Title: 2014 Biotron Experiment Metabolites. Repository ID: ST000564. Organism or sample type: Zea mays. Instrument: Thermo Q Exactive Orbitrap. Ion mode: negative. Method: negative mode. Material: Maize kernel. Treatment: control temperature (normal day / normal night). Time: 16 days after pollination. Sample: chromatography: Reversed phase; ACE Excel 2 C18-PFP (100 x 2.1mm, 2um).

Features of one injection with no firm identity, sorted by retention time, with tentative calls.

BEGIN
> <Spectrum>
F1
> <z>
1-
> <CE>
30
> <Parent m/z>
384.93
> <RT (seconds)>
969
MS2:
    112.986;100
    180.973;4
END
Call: Probably not a sample metabolite as such: salt cluster ion, C3H8O11F3P2Na2-.

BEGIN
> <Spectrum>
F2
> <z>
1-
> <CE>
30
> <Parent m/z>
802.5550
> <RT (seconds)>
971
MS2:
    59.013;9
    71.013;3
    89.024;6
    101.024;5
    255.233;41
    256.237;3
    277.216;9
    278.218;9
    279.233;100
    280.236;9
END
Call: Fragments with one fitting formula: 101.024 C4H5O3-, 89.024 C3H5O3-.

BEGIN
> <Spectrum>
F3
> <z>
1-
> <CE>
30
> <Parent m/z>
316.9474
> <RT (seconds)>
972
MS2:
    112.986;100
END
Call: Probably not a sample metabolite as such: salt cluster ion, C5H5O10Na4-. A better scan would help confirm this.

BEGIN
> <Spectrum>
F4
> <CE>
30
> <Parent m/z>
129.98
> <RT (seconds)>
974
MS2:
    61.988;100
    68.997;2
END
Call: Reads as inorganic or metal-containing ion.

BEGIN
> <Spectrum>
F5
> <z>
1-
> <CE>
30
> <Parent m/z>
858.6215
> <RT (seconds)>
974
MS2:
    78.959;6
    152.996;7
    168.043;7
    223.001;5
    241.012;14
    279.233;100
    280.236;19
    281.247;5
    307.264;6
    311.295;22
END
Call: Not annotated.

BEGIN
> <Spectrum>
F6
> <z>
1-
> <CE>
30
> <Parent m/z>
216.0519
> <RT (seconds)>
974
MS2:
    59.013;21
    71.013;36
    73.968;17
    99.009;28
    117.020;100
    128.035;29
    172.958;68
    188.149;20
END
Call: Fragments with one fitting formula: 128.035 C5H6NO3-, 117.020 C4H5O4-, 99.009 C4H3O3-.

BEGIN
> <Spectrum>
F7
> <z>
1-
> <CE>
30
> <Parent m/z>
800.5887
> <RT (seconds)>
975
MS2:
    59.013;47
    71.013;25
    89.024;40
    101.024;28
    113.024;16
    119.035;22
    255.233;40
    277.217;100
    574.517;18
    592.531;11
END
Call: Fragments with one fitting formula: 119.035 C4H7O4-, 113.024 C5H5O3-, 101.024 C4H5O3-, 89.024 C3H5O3-.

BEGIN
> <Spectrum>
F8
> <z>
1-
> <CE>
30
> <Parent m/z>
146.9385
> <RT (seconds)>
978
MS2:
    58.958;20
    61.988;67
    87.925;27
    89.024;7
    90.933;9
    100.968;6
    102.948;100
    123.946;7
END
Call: Reads as inorganic or metal-containing ion.
